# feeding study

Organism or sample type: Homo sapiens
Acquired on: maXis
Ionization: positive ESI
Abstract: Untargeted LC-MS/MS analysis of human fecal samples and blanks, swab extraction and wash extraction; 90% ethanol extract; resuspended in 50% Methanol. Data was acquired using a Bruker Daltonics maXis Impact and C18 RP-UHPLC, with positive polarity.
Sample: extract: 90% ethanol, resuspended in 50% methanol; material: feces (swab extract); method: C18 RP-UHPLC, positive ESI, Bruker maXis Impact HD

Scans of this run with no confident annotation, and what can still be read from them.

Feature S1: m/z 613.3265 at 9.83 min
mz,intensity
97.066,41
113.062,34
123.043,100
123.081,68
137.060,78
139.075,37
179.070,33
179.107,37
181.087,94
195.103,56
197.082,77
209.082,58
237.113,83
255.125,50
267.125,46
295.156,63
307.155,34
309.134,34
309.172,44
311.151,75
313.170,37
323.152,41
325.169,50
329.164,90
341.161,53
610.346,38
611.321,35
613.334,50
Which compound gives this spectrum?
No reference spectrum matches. Candidate ion formulas, none certain: C35H50O7P+ (score 0.16, explains 96%). Small ions: 97.066 C6H9O+.

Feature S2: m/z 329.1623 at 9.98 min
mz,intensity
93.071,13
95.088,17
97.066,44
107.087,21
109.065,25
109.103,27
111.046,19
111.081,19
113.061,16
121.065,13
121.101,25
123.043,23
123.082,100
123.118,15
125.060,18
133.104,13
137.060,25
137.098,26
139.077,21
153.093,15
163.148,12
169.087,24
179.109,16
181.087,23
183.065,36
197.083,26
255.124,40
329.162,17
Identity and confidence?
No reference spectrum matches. Candidate ion formulas, none certain: C15H26N2O4P+ (score 0.09, explains 86%). Small ions: 123.118 C9H15+, 113.061 C6H9O2+, 97.066 C6H9O+, 93.071 C7H9+.

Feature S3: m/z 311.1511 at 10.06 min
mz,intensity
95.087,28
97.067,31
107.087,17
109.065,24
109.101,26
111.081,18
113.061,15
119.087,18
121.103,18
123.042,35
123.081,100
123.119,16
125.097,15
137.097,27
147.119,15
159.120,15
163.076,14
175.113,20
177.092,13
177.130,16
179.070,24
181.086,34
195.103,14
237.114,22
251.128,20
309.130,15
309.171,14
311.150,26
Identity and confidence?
Tentative composition C16H23O6+.
Peak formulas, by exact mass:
- 311.150 C16H23O6+ (precursor)
- 251.128 C14H19O4+
- 237.114 C13H17O4+
- 195.103 C11H15O3+
- 181.086 C10H13O3+
- 179.070 C10H11O3+
- 177.092 C11H13O2+
- 175.113 C12H15O+
- 163.076 C10H11O2+
- 137.097 C9H13O+
- 125.097 C8H13O+
- 121.103 C9H13+
- 113.061 C6H9O2+
- 111.081 C7H11O+
- 109.101 C8H13+
- 109.065 C7H9O+
- 107.087 C8H11+
- 95.087 C7H11+

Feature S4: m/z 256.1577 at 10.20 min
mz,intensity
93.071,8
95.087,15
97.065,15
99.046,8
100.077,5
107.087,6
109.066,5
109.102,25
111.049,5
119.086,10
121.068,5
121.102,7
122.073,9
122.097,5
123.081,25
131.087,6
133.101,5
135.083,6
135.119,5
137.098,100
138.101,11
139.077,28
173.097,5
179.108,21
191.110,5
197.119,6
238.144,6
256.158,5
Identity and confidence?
The ion is C13H22NO4+.
Peak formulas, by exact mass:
- 238.144 C13H20NO3+
- 197.119 C11H17O3+
- 179.108 C11H15O2+
- 173.097 C12H13O+
- 139.077 C8H11O2+
- 133.101 C10H13+
- 131.087 C10H11+
- 122.097 C8H12N+
- 121.102 C9H13+
- 119.086 C9H11+
- 109.102 C8H13+
- 109.066 C7H9O+
- 107.087 C8H11+
- 100.077 C5H10NO+
- 97.065 C6H9O+
- 95.087 C7H11+
- 93.071 C7H9+

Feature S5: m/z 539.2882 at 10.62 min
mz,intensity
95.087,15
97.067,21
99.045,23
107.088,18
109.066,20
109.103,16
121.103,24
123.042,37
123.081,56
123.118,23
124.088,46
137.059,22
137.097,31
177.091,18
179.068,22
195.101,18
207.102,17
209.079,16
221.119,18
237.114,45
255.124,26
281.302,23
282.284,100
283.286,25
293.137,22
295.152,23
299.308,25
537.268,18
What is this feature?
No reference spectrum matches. Formula: undetermined. Small ions: 123.118 C9H15+, 121.103 C9H13+, 109.103 C8H13+, 109.066 C7H9O+, 99.045 C5H7O2+, 95.087 C7H11+.

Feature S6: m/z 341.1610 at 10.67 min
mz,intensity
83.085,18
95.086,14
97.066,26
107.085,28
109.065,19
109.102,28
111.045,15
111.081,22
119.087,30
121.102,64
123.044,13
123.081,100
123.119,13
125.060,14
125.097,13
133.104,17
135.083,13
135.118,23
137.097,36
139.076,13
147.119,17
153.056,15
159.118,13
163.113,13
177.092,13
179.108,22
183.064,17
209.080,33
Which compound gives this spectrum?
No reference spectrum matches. Candidate ion formulas, none certain: C17H25O7+ (score 0.40, explains 92%); C14H29O7S+ (score 0.31, explains 100%). Precursor loses C6H10O5 to 179.108. Small ions: 135.118 C10H15+, 121.102 C9H13+, 109.102 C8H13+, 95.086 C7H11+, 83.085 C6H11+.

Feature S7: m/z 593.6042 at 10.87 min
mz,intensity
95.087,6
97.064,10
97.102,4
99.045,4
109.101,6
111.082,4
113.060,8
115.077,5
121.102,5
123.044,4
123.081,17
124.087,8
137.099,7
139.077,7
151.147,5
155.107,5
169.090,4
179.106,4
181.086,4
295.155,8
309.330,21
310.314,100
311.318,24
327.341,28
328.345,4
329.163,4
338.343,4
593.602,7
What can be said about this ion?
The ion is C38H77N2O2+. This scan alone may not settle the call. Some main peaks are unassigned, so the spectrum may be mixed.
